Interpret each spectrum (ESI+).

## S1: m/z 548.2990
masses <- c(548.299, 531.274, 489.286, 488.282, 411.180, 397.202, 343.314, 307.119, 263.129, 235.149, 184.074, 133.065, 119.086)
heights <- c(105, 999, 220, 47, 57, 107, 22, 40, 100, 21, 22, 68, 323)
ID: Tentative composition C33H42NO6+. (p = 0.90). Elutes at 138 s.
Peak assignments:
- 119.086 C9H11+
- 133.065 C9H9O+
- 263.129 C15H19O4+
- 397.202 C24H29O5+
- 411.180 C24H27O6+
- 488.282 C31H38NO4+ loss of C2H4O2
- 489.286 C31H39NO4+•
- 531.274 C33H39O6+ loss of NH3
- 548.299 precursor

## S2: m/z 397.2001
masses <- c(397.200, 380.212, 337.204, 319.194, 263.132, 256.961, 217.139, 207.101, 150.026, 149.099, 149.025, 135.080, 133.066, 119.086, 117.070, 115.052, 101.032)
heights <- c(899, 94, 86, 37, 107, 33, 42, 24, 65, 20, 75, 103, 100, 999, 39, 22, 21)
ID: Ion formula C24H29O5+; adduct and structure open. A better scan would help confirm this. (p = 0.94). Elutes at 53 s.
Possible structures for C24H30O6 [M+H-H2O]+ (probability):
- Dimethyldibenzylidene sorbitol, Cc1ccc(C2OC3COC(c4ccc(C)c(C)c4)OC3C(C(O)CO)O2)cc1C 0.17
- Cc1ccc(C)c(C2OC3COC(c4cc(C)ccc4C)OC3C(C(O)CO)O2)c1 0.06
- other 0.77
Peak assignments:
- 119.086 C9H11+
- 133.066 C9H9O+
- 135.080 C9H11O+
- 397.200 precursor

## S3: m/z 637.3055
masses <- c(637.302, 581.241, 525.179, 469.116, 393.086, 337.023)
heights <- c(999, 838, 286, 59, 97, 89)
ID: Tentative composition C33H51O8P2+. Another ion of the same compound would help confirm this. (p = 0.67). Elutes at 165 s.
Peak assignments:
- 337.023 C11H15O8P2+
- 393.086 C15H23O8P2+
- 469.116 C21H27O8P2+
- 525.179 C25H35O8P2+
- 581.241 C29H43O8P2+ loss of C4H8
- 637.302 precursor

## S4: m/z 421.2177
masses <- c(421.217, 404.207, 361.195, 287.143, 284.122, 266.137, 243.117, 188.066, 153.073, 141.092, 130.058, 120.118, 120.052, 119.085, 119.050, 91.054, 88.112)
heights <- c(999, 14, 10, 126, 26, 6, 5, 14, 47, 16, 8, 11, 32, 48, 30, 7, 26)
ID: Low-mass fragments fit 141.092 C8H13O2+, 119.085 C9H11+, 91.054 C7H7+, 88.112 C5H14N+. Elutes at 38 s.

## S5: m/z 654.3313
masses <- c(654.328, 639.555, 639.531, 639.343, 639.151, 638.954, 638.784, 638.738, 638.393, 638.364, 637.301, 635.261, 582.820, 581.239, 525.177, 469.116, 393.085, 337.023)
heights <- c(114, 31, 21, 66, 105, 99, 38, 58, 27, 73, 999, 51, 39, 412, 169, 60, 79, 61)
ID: [M+NH4]+ of C33H50O8P2; best candidate, uncertain: CC(C)(C)c1ccc(OP2(=O)OCC3(CO2)COP(=O)(Oc2ccc(C(C)(C)C)cc2C(C)(C)C)OC3)c(C(C)(C)C)c1. (p = 0.62). Elutes at 163 s.
Possible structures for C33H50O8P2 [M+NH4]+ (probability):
- CC(C)(C)c1ccc(OP2(=O)OCC3(CO2)COP(=O)(Oc2ccc(C(C)(C)C)cc2C(C)(C)C)OC3)c(C(C)(C)C)c1 0.62
- other 0.38
Peak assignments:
- 337.023 C11H15O8P2+
- 393.085 C15H23O8P2+
- 469.116 C21H27O8P2+
- 525.177 C25H35O8P2+
- 581.239 C29H43O8P2+ loss of C4H11N
- 637.301 C33H51O8P2+ loss of NH3
- 654.328 precursor

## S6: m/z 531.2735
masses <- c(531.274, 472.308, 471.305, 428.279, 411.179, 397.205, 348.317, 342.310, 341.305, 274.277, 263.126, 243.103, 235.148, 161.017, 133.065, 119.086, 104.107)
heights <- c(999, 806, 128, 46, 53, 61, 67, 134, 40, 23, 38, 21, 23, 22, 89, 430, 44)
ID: Tentative composition C33H39O6+. Another ion of the same compound would help confirm this. Elutes at 138 s.

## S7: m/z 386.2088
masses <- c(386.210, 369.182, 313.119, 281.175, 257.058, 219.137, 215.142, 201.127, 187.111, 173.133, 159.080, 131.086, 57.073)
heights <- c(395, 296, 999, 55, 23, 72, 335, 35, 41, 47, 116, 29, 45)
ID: Precursor loses NH3 to 369.182. Formula candidates: C18H32N3O4S+ 0.50; C21H28N3O4+ 0.21. Elutes at 66 s.

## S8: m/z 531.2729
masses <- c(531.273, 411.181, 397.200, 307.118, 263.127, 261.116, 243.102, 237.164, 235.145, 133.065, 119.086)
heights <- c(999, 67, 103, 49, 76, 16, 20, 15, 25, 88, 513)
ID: Tentative composition C33H39O6+. Another ion of the same compound would help confirm this. (p = 0.68). Elutes at 157 s.
Peak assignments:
- 119.086 C9H11+
- 133.065 C9H9O+
- 263.127 C15H19O4+
- 307.118 C16H19O6+
- 397.200 C24H29O5+
- 411.181 C24H27O6+
- 531.273 precursor

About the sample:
Species: Rattus norvegicus
Study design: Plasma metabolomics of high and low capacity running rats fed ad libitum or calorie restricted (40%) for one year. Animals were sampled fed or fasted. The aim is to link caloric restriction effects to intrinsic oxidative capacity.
Treatment: ad libitum feeding
Method: reversed phase LC-QTOF
Time: 52 weeks of diet
Feeding state: Fast
Material: plasma
Genotype: low capacity runner
Data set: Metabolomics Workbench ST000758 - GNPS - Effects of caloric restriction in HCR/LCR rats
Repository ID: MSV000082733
